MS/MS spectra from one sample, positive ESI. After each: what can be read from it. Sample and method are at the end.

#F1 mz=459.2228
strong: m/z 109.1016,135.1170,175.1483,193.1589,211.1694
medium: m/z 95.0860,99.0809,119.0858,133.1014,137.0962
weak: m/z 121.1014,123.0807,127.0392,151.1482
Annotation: [M+H]+ of C22H34O10; a weak lead is CC1=CC(=O)CC(C)(C)C1CCC(C)OC1OC(COC(=O)CC(=O)O)C(O)C(O)C1O or something close to it. Likely class: Fatty Acyls. Eluted at 310 s.
Annotated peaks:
- 95.0860 = C7H11+
- 99.0809 = C6H11O+
- 109.1016 = C8H13+
- 119.0858 = C9H11+
- 121.1014 = C9H13+
- 123.0807 = C8H11O+
- 127.0392 = C6H7O3+
- 133.1014 = C10H13+
- 135.1170 = C10H15+
- 137.0962 = C9H13O+
- 151.1482 = C11H19+
- 175.1483 = C13H19+
- 193.1589 = C13H21O+
- 211.1694 = C13H23O2+
Ranked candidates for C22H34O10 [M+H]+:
- CC1=CC(=O)CC(C)(C)C1CCC(C)OC1OC(COC(=O)CC(=O)O)C(O)C(O)C1O, p=0.70
- not listed, p=0.30

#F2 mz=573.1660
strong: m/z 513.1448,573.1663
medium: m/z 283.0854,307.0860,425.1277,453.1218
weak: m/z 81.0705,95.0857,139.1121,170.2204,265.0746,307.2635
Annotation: Mass differences fit C2H4O2 to 513.1448. Small ions: 139.1121 C9H15O+, 95.0857 C7H11+, 81.0705 C6H9+. Formula candidates: C34H25N2O7+ (87% of fragment height); C25H33O13S+ (87% of fragment height). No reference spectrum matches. Eluted at 314 s.

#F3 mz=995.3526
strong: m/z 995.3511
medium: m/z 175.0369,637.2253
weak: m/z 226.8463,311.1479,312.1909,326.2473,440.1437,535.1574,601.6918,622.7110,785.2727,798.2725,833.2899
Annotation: Tentative composition C48H60NaO21+. Eluted at 317 s.
Annotated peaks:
- 175.0369 = C8H8NaO3+
- 311.1479 = C14H24NaO6+
- 637.2253 = C32H38NaO12+
- 995.3511 = precursor

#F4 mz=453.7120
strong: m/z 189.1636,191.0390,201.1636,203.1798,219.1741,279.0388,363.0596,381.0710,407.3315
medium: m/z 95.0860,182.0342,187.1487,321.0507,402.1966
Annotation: Small ions: 95.0860 C7H11+. Formula: undetermined. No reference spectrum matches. Eluted at 321 s.

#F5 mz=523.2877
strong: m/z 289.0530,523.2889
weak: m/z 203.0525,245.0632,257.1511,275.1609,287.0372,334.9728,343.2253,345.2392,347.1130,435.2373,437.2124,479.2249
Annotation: Tentative composition C26H44NaO9+. Eluted at 328 s.
Annotated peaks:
- 245.0632 = C8H14NaO7+
- 257.1511 = C15H22NaO2+
- 287.0372 = C9H12NaO9+
- 289.0530 = C9H14NaO9+
- 479.2249 = C23H36NaO9+
- 523.2889 = precursor

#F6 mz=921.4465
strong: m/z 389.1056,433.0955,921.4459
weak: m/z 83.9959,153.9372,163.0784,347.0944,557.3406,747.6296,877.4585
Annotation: Tentative composition C45H70NaO18+. Eluted at 329 s.
Annotated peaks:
- 347.0944 = C12H20NaO10+
- 389.1056 = C14H22NaO11+
- 433.0955 = C15H22NaO13+
- 877.4585 = C44H70NaO16+
- 921.4459 = precursor

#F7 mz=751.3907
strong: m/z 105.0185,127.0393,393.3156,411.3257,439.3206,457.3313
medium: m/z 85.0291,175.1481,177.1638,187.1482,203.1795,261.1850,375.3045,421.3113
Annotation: Likely CC1(C)CCC2(C(=O)O)CCC3(C)C(=CCC4C5(C)CC(O)C(O)C(C)(C(=O)OC6OC(COC(=O)CC(=O)O)C(O)C(O)C6O)C5CCC43C)C2C1 or a close isomer (C39H58O14, [M+H]+). Eluted at 335 s.
Annotated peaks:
- 85.0291 = C4H5O2+
- 105.0185 = C3H5O4+
- 127.0393 = C6H7O3+
- 175.1481 = C13H19+
- 177.1638 = C13H21+
- 187.1482 = C14H19+
- 203.1795 = C15H23+
- 261.1850 = C17H25O2+
- 375.3045 = C28H39+
- 393.3156 = C28H41O+
- 411.3257 = C28H43O2+
- 421.3113 = C29H41O2+
- 439.3206 = C29H43O3+
- 457.3313 = C29H45O4+
Ranked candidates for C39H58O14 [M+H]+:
- CC1(C)CCC2(C(=O)O)CCC3(C)C(=CCC4C5(C)CC(O)C(O)C(C)(C(=O)OC6OC(COC(=O)CC(=O)O)C(O)C(O)C6O)C5CCC43C)C2C1, p=0.41
- not listed, p=0.59

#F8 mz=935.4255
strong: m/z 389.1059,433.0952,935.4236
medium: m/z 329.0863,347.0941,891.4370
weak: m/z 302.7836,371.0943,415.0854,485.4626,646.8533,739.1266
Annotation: Tentative composition C45H68NaO19+. Eluted at 335 s.
Annotated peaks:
- 347.0941 = C12H20NaO10+
- 371.0943 = C14H20NaO10+
- 389.1059 = C14H22NaO11+
- 415.0854 = C15H20NaO12+
- 433.0952 = C15H22NaO13+
- 891.4370 = C44H68NaO17+
- 935.4236 = precursor

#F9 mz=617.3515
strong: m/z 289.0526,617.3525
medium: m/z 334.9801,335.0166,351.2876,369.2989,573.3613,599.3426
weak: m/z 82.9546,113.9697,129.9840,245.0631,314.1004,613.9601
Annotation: Ion C29H54NaO12+, likely [M+Na]+ of C29H54O12; structure open. Eluted at 338 s.
Annotated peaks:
- 245.0631 = C8H14NaO7+
- 289.0526 = C9H14NaO9+
- 314.1004 = C14H18O8+•
- 351.2876 = C20H40NaO3+
- 573.3613 = C28H54NaO10+
- 599.3426 = C29H52NaO11+
- 617.3525 = precursor

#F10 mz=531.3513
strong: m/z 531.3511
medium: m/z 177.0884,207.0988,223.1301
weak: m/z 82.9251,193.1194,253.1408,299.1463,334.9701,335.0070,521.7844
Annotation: Formula candidates: C26H52NaO9+ (72% of fragment height). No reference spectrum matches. Eluted at 338 s.

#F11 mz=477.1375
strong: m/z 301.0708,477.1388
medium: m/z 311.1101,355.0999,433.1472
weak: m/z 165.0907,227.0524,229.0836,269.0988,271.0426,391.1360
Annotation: Ion C21H26NaO11+, likely [M+Na]+ of C21H26O11; structure open. Eluted at 340 s.
Annotated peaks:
- 301.0708 = C16H13O6+
- 311.1101 = C13H20NaO7+
- 355.0999 = C14H20NaO9+
- 391.1360 = C18H24NaO8+
- 433.1472 = C20H26NaO9+
- 477.1388 = precursor
Ranked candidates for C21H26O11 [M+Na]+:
- CC(=CCOC(=O)c1ccccc1)COC1OC(COC(=O)CC(=O)O)C(O)C(O)C1O (in silico), p=0.14
- not listed, p=0.86

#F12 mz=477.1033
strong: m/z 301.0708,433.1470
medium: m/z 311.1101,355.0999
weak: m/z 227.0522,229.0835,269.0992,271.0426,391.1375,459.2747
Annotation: [M+H]+ of C22H20O12; a weak lead is 6-O-Methylscutellarin, COc1c(OC2OC(C(=O)O)C(O)C(O)C2O)cc2oc(-c3ccc(O)cc3)cc(=O)c2c1O or something close to it. This scan alone may not settle the call. Eluted at 341 s.
Annotated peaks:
- 301.0708 = C16H13O6+
Ranked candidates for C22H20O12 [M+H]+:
- 6-O-Methylscutellarin, COc1c(OC2OC(C(=O)O)C(O)C(O)C2O)cc2oc(-c3ccc(O)cc3)cc(=O)c2c1O, p=0.11
- COc1ccc(-c2cc(=O)c3c(O)cc(O)cc3o2)cc1OC1OC(C(=O)O)C(O)C(O)C1O, p=0.06
- Diosmetin 7-glucuronide, COc1ccc(-c2cc(=O)c3c(O)cc(OC4OC(C(=O)O)C(O)C(O)C4O)cc3o2)cc1O, p=0.05
- COc1ccc(-c2cc(=O)c3c(O)c(O)c(OC4OC(C(=O)O)C(O)C(O)C4O)cc3o2)cc1, p=0.05
- Chrysoeriol glucuronide, COc1cc(-c2cc(=O)c3c(O)cc(OC4OC(C(=O)O)C(O)C(O)C4O)cc3o2)ccc1O, p=0.03
- not listed, p=0.70

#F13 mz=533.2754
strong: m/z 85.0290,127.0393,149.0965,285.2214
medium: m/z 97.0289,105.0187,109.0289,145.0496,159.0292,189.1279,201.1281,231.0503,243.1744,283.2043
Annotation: Ion C29H41O9+, likely [M+H]+ of C29H40O9; structure open. Likely class: Prenol lipids. Eluted at 346 s.
Annotated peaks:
- 85.0290 = C4H5O2+
- 97.0289 = C5H5O2+
- 105.0187 = C3H5O4+
- 109.0289 = C6H5O2+
- 127.0393 = C6H7O3+
- 145.0496 = C6H9O4+
- 149.0965 = C10H13O+
- 159.0292 = C6H7O5+
- 189.1279 = C13H17O+
- 201.1281 = C14H17O+
- 231.0503 = C9H11O7+
- 243.1744 = C17H23O+
- 285.2214 = C20H29O+

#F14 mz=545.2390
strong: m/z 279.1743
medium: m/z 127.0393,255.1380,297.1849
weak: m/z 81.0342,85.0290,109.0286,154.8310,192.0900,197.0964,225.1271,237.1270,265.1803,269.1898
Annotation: Tentative composition C29H37O10+. Eluted at 350 s.
Annotated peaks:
- 85.0290 = C4H5O2+
- 127.0393 = C6H7O3+
- 255.1380 = C17H19O2+
- 279.1743 = C20H23O+
- 297.1849 = C20H25O2+

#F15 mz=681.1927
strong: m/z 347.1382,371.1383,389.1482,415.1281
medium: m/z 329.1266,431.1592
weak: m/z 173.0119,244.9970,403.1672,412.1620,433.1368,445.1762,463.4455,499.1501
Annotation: Formula candidates: C33H33N2O14+ (90% of fragment height). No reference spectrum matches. Eluted at 351 s.

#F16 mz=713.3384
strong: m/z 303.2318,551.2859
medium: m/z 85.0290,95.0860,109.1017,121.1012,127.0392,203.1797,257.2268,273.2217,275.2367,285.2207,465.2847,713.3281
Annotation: Tentative composition C35H53O15+. Eluted at 353 s.
Annotated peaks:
- 85.0290 = C4H5O2+
- 95.0860 = C7H11+
- 109.1017 = C8H13+
- 121.1012 = C9H13+
- 127.0392 = C6H7O3+
- 203.1797 = C15H23+
- 257.2268 = C19H29+
- 273.2217 = C19H29O+
- 275.2367 = C19H31O+
- 285.2207 = C20H29O+
- 303.2318 = C20H31O2+
- 465.2847 = C26H41O7+
- 551.2859 = C29H43O10+

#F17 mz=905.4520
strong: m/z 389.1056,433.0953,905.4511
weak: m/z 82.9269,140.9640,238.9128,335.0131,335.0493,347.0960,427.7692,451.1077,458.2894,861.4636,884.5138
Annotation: Tentative composition C45H70NaO17+. Eluted at 359 s.
Annotated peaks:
- 347.0960 = C12H20NaO10+
- 389.1056 = C14H22NaO11+
- 433.0953 = C15H22NaO13+
- 861.4636 = C44H70NaO15+
- 905.4511 = precursor

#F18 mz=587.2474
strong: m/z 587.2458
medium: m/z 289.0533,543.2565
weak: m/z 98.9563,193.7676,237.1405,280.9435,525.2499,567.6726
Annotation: Tentative composition C29H40NaO11+. Eluted at 360 s.
Annotated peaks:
- 289.0533 = C9H14NaO9+
- 525.2499 = C28H38NaO8+
- 543.2565 = C28H40NaO9+
- 587.2458 = precursor

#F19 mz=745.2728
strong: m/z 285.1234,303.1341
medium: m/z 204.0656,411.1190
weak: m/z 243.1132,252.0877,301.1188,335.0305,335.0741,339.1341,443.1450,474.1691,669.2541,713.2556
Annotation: Ion C38H41N4O12+, likely [M+H]+ of C38H40N4O12; structure open. Eluted at 361 s.
Annotated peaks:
- 204.0656 = C11H10NO3+
- 243.1132 = C14H15N2O2+
- 285.1234 = C16H17N2O3+
- 301.1188 = C16H17N2O4+
- 303.1341 = C16H19N2O4+
- 335.0741 = C11H15N2O10+
- 339.1341 = C19H19N2O4+
- 411.1190 = C21H19N2O7+
Ranked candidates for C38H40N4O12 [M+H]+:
- COC(=O)C1C(=O)c2c([nH]c(Cc3[nH]c(C=O)c(C)c3CCOC(=O)CC(=O)O)c2C)C1c1[nH]c(C=C2NC(=O)C(C3CO3)=C2C)c(C)c1CCC(=O)O (in silico), p=0.19
- not listed, p=0.81

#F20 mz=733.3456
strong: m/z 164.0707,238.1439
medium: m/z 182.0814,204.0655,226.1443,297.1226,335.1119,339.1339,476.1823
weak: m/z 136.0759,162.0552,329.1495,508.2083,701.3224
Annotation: Tentative composition C38H53O14+. This scan alone may not settle the call. Much of the strong signal is not assigned to this ion. Eluted at 373 s.

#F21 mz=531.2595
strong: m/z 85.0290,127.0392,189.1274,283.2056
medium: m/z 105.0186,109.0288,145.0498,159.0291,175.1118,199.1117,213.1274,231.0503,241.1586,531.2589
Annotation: Formula candidates: C29H39O9+ (100% of fragment height). Under C29H39O9+: assigned ions: 283.2056 C20H27O+, 241.1586 C17H21O+, 231.0503 C9H11O7+, 213.1274 C15H17O+, 199.1117 C14H15O+, 189.1274 C13H17O+, 175.1118 C12H15O+, 159.0291 C6H7O5+, 145.0498 C6H9O4+, 127.0392 C6H7O3+, 109.0288 C6H5O2+, 105.0186 C3H5O4+, 85.0290 C4H5O2+. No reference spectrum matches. Eluted at 375 s.

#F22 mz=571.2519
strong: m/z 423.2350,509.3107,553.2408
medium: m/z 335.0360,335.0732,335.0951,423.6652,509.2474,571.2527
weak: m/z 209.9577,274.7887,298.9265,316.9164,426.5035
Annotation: Tentative composition C29H40NaO10+. Eluted at 375 s.
Annotated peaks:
- 335.0732 = C14H16NaO8+
- 335.0951 = C11H20NaO10+
- 423.2350 = C21H36NaO7+
- 553.2408 = C29H38NaO9+
- 571.2527 = precursor

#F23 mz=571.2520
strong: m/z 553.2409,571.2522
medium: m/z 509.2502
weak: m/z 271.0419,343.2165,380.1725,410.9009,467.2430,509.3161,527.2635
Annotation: Ion C29H40NaO10+, likely [M+Na]+ of C29H40O10; structure open. Eluted at 401 s.
Annotated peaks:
- 271.0419 = C9H12NaO8+
- 509.2502 = C28H38NaO7+
- 527.2635 = C28H40NaO8+
- 553.2409 = C29H38NaO9+
- 571.2522 = precursor

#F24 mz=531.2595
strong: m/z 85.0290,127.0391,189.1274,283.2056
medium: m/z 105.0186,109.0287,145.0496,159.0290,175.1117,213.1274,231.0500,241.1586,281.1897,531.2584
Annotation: Formula candidates: C29H39O9+ (100% of fragment height). Under C29H39O9+: main product ions: 283.2056 C20H27O+, 281.1897 C20H25O+, 241.1586 C17H21O+, 231.0500 C9H11O7+, 213.1274 C15H17O+, 189.1274 C13H17O+, 175.1117 C12H15O+, 159.0290 C6H7O5+, 145.0496 C6H9O4+, 127.0391 C6H7O3+, 109.0287 C6H5O2+, 105.0186 C3H5O4+, 85.0290 C4H5O2+. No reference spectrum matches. Eluted at 402 s.

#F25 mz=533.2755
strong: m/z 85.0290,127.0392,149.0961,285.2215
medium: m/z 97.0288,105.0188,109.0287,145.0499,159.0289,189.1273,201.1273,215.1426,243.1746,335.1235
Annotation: Ion C29H41O9+, likely [M+H]+ of C29H40O9; structure open. Likely class: Prenol lipids. Eluted at 408 s.
Annotated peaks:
- 85.0290 = C4H5O2+
- 97.0288 = C5H5O2+
- 105.0188 = C3H5O4+
- 109.0287 = C6H5O2+
- 127.0392 = C6H7O3+
- 145.0499 = C6H9O4+
- 149.0961 = C10H13O+
- 159.0289 = C6H7O5+
- 189.1273 = C13H17O+
- 201.1273 = C14H17O+
- 215.1426 = C15H19O+
- 243.1746 = C17H23O+
- 285.2215 = C20H29O+

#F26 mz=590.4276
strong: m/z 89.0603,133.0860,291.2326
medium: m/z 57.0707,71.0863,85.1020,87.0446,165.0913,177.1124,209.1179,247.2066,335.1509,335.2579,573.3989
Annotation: [M+NH4]+ of C31H56O9; a weak lead is CCCCCCCCCc1ccc(OCCOCCOCCOCCOCCOCCOCCOCCO)cc1 or something close to it. Likely class: Phenol ethers. Eluted at 417 s.
Annotated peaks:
- 57.0707 = C4H9+
- 71.0863 = C5H11+
- 85.1020 = C6H13+
- 87.0446 = C4H7O2+
- 165.0913 = C10H13O2+
- 209.1179 = C12H17O3+
- 247.2066 = C17H27O+
- 291.2326 = C19H31O2+
- 573.3989 = C31H57O9+
Ranked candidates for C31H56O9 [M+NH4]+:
- CCCCCCCCCc1ccc(OCCOCCOCCOCCOCCOCCOCCOCCO)cc1, p=0.42
- CCCCCCC(C)(C)c1ccc(OCCOCCOCCOCCOCCOCCOCCOCCO)cc1, p=0.07
- CCC(C)CCC(CC)c1ccc(OCCOCCOCCOCCOCCOCCOCCOCCO)cc1, p=0.03
- not listed, p=0.48

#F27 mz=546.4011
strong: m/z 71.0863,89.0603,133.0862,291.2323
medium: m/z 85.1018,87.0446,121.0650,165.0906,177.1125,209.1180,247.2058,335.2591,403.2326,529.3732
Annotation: [M+NH4]+ of C29H52O8; a weak lead is CCCCCCCCCc1ccc(OCCOCCOCCOCCOCCOCCOCCO)cc1 or something close to it. Likely class: Benzene and substituted derivatives. Eluted at 434 s.
Annotated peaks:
- 71.0863 = C5H11+
- 85.1018 = C6H13+
- 87.0446 = C4H7O2+
- 121.0650 = C8H9O+
- 165.0906 = C10H13O2+
- 209.1180 = C12H17O3+
- 247.2058 = C17H27O+
- 291.2323 = C19H31O2+
- 403.2326 = C20H35O8+
- 529.3732 = C29H53O8+
Ranked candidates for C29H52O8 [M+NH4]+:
- CCCCCCCCCc1ccc(OCCOCCOCCOCCOCCOCCOCCO)cc1, p=0.22
- CCCCCCC(C)(C)c1ccc(OCCOCCOCCOCCOCCOCCOCCO)cc1, p=0.18
- not listed, p=0.60

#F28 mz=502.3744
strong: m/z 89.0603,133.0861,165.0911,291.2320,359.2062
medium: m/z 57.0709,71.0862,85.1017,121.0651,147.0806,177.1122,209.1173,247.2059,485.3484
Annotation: [M+NH4]+ of C27H48O7; a weak lead is CCCCCCCCCc1ccc(OCCOCCOCCOCCOCCOCCO)cc1 or something close to it. Likely class: Benzene and substituted derivatives. Eluted at 437 s.
Annotated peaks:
- 57.0709 = C4H9+
- 71.0862 = C5H11+
- 85.1017 = C6H13+
- 121.0651 = C8H9O+
- 147.0806 = C10H11O+
- 165.0911 = C10H13O2+
- 209.1173 = C12H17O3+
- 247.2059 = C17H27O+
- 359.2062 = C18H31O7+
- 485.3484 = C27H49O7+
Ranked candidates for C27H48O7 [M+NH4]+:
- CCCCCCC(C)(C)c1ccc(OCCOCCOCCOCCOCCOCCO)cc1, p=0.21
- CCCCCCCCCc1ccc(OCCOCCOCCOCCOCCOCCO)cc1, p=0.14
- not listed, p=0.65

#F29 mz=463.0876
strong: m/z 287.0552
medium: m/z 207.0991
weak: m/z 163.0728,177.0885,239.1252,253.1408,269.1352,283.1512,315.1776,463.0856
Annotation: [M+H]+ of C21H18O12; a weak lead is Luteolin 7-glucuronide, O=C(O)C1OC(Oc2cc(O)c3c(=O)cc(-c4ccc(O)c(O)c4)oc3c2)C(O)C(O)C1O or something close to it. Likely class: Flavonoids. Eluted at 438 s.
Annotated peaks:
- 287.0552 = C15H11O6+
- 463.0856 = precursor
Ranked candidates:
- Luteolin 7-glucuronide, O=C(O)C1OC(Oc2cc(O)c3c(=O)cc(-c4ccc(O)c(O)c4)oc3c2)C(O)C(O)C1O as [M+H]+, p=0.13
- Scutellarein-7-glucuronide, O=C(O)C1OC(Oc2cc3oc(-c4ccc(O)cc4)cc(=O)c3c(O)c2O)C(O)C(O)C1O as [M+H]+, p=0.13
- O=C(O)C1OC(Oc2cc(O)c3cc(O)c(-c4ccc(O)c(O)c4)[o+]c3c2)C(O)C(O)C1O as [M]+, p=0.08
- O=C(O)C1OC(Oc2cc3c(O)cc(O)cc3[o+]c2-c2ccc(O)c(O)c2)C(O)C(O)C1O as [M]+, p=0.05
- not listed, p=0.61

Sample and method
Sample origin: Pycnanthemum virginianum
Instrument: Orbitrap Fusion
Material: leaf
Setting: botanical garden, adult live plants
Study: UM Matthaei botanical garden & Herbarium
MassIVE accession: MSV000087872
